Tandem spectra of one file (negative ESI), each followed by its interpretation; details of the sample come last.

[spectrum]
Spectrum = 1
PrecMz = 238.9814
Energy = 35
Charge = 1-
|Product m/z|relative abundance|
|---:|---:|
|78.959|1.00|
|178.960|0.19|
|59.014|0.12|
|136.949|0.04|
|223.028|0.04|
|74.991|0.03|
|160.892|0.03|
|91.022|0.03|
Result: Reads as inorganic or metal-containing ion. (p = 0.80) The spectrum may be mixed. It comes off at 13.5 min.

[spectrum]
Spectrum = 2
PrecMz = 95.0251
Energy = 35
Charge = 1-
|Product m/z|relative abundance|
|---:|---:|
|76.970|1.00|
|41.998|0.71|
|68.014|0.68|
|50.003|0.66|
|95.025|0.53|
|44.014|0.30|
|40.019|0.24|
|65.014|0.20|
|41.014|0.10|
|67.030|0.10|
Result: C4H3N2O-; most likely C4H4N2O as [M-H]-. No structure assigned. (p = 0.98). It comes off at 15.3 min.
Ranked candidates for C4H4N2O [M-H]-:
- 12% N-(2-cyanoethenyl)formamide, N#CC=CNC=O
- 5% 1H-pyrimidin-6-one, O=c1ccnc[nH]1
- 3% OC=C1C=NN=C1
- 80% none of these
Peaks:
- m/z 40.019 C2H2N- (loss of C2HNO)
- m/z 41.998 CNO- (loss of C3H3N)
- m/z 50.003 C3N- (loss of CH3NO)
- m/z 65.014 C3HN2- (loss of CH2O)
- m/z 67.030 C3H3N2- (loss of CO)
- m/z 68.014 C3H2NO- (loss of HCN)
- m/z 95.025 C4H3N2O- precursor

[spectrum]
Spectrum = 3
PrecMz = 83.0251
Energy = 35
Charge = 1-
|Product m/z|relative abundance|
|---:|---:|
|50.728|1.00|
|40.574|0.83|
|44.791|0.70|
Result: Composition C3H3N2O-; not identified further. This scan alone may not settle the call. Some main peaks are unassigned, so the spectrum may be mixed. It comes off at 15.1 min.

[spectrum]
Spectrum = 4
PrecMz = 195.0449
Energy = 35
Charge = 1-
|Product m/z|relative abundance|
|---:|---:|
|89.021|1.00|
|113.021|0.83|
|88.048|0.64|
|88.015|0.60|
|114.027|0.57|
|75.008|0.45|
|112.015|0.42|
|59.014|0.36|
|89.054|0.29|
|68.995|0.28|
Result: Low-mass fragments fit 75.008 C2H3O3-, 59.014 C2H3O2-. No confident formula. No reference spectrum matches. It comes off at 11.9 min.

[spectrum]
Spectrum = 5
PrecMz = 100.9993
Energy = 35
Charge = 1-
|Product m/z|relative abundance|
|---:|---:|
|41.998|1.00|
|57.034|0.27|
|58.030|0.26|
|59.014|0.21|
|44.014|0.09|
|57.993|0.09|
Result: Best ion formula, uncertain: C2HN2O3-. (p = 0.87) The spectrum may be mixed. It comes off at 15.2 min.
Ranked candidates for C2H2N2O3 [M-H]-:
- 20% 1,2,4-oxadiazolidine-3,5-dione, O=c1[nH]oc(=O)[nH]1
- 5% cyano carbamoperoxoate, N#COOC(N)=O
- 75% none of these
Peaks:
- m/z 41.998 CNO- (loss of CHNO2)
- m/z 57.993 CNO2- (loss of HNCO)

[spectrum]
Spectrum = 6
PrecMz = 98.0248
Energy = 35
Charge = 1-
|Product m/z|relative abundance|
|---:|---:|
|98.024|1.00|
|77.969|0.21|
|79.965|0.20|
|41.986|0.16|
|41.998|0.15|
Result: Composition C4H4NO2-; not identified further. It comes off at 9.8 min.

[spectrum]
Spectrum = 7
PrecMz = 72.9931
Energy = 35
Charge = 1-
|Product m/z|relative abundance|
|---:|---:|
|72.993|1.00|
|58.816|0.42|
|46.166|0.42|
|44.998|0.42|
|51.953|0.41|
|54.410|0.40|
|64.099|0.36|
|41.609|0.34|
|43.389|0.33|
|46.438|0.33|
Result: Composition C2HO3-; not identified further. The spectrum may be mixed. It comes off at 11.2 min.

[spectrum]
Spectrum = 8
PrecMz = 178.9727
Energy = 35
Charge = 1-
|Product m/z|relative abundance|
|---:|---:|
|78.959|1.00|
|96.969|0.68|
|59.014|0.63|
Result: Reads as salt cluster ion (C2H5O6PNa-). (p = 0.96). It comes off at 13.9 min.

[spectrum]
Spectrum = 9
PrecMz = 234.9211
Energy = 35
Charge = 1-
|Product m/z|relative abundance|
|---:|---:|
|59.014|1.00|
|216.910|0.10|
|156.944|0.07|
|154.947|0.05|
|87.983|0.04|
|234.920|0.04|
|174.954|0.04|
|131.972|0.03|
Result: Reads as inorganic or metal-containing ion. (p = 0.80) The spectrum may be mixed. It comes off at 11.7 min.

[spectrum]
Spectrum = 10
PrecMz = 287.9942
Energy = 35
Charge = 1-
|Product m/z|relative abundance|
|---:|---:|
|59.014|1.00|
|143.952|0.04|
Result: Low-mass fragments fit 59.014 C2H3O2-. Formula candidates: C8H8N3O5P2- (score 0.15, explains 76%). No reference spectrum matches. It comes off at 13.9 min.

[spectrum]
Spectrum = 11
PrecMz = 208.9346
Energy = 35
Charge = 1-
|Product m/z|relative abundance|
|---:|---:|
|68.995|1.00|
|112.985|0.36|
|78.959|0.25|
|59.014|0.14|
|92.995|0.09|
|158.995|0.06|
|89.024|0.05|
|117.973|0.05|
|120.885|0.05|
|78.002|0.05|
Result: No confident formula. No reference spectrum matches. It comes off at 13.9 min.

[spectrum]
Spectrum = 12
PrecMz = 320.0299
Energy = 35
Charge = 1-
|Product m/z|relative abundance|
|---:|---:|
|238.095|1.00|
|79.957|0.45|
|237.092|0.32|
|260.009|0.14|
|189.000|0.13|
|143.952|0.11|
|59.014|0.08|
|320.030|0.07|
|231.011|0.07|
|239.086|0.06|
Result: Mass differences fit C2H4O2 to 260.009. Low-mass fragments fit 59.014 C2H3O2-. No confident formula. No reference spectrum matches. It comes off at 11.0 min.

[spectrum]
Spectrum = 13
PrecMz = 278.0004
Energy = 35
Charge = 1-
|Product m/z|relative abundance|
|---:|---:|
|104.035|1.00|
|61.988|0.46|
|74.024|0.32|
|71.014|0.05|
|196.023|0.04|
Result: Low-mass fragments fit 74.024 C2H4NO2-. Commonly read as 74.024 (glycinate), though other structures fit. Formula candidates: C7H9N3O5PS- (score 0.27, explains 86%). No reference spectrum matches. It comes off at 12.0 min.

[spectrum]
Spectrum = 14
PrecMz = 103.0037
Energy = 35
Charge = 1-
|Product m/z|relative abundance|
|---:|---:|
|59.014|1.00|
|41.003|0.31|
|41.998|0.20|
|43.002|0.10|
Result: Mass differences fit CO2 to 59.014. Low-mass fragments fit 59.014 C2H3O2-, 41.003 C2HO-. No confident formula. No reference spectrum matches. It comes off at 9.3 min.

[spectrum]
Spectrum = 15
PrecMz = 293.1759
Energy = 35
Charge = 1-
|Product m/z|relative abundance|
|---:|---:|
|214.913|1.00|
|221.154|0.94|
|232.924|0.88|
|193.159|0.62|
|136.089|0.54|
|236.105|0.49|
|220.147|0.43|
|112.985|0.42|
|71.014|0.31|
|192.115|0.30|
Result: Composition C17H25O4-; not identified further. Likely class: Prenol lipids. (p = 1.00) The spectrum may be mixed. It comes off at 10.2 min.
Peaks:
- m/z 71.014 C3H3O2-
- m/z 136.089 C9H12O-•
- m/z 192.115 C12H16O2-•
- m/z 193.159 C13H21O- (loss of C4H4O3)
- m/z 220.147 C14H20O2-•
- m/z 221.154 C14H21O2- (loss of C3H4O2)
- m/z 236.105 C13H16O4-•

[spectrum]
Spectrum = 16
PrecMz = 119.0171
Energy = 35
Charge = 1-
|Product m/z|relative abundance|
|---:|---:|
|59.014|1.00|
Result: Composition C4H7O2S-; not identified further. This ion alone may not settle the call. (p = 0.95). It comes off at 10.4 min.
Peaks:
- m/z 59.014 C2H3O2- (loss of C2H4S)

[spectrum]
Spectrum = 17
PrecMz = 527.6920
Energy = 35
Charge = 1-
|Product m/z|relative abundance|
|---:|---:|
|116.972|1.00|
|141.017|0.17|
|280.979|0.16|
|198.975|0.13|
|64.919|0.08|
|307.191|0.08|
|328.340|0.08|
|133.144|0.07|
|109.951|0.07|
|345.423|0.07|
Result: Reads as inorganic or metal-containing ion. (p = 0.65). It comes off at 10.5 min.

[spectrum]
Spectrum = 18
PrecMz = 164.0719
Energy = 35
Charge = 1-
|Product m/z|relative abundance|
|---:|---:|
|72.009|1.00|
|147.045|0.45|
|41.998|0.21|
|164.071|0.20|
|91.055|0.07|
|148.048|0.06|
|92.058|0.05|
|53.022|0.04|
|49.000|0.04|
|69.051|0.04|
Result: Mass differences fit NH3 to 147.045. Low-mass fragments fit 91.055 C7H7-, 72.009 C2H2NO2-. No confident formula. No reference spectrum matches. It comes off at 9.7 min.

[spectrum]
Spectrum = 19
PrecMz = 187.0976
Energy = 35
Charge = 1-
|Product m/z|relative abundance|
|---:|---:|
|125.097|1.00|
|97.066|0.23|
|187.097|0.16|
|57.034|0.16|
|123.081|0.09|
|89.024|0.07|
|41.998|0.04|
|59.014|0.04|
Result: Likely Azelaic acid, O=C(O)CCCCCCCC(=O)O (C9H16O4, [M-H]-). (p = 0.90). It comes off at 10.4 min.
Ranked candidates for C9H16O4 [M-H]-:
- 90% Azelaic acid, O=C(O)CCCCCCCC(=O)O
- 10% none of these
Peaks:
- m/z 57.034 C3H5O- (loss of C6H10O3)
- m/z 89.024 C3H5O3- (loss of C6H10O)
- m/z 97.066 C6H9O- (loss of C3H6O3)
- m/z 123.081 C8H11O- (loss of CH2O2 + H2O)
- m/z 125.097 C8H13O- (loss of CH2O3)
- m/z 187.097 C9H15O4- precursor

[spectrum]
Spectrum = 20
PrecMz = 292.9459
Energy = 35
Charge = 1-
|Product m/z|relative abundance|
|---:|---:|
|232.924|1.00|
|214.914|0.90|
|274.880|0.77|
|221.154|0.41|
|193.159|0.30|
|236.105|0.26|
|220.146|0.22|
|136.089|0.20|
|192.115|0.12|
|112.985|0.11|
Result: Reads as inorganic or metal-containing ion. (p = 0.80) The spectrum may be mixed. It comes off at 11.8 min.

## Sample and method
Organism or sample type: Homo sapiens
Mass spectrometer: Thermo Orbitrap Fusion Lumos Tribrid
Preparation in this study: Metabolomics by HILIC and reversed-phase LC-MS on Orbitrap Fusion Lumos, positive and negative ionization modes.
This injection: health: leukemia, short-term responder to CD19 CAR T therapy; material: CAR-T cells; method: HILIC negative mode; treatment: rapamycin (mTOR inhibitor); outcome: Short term responders
Project: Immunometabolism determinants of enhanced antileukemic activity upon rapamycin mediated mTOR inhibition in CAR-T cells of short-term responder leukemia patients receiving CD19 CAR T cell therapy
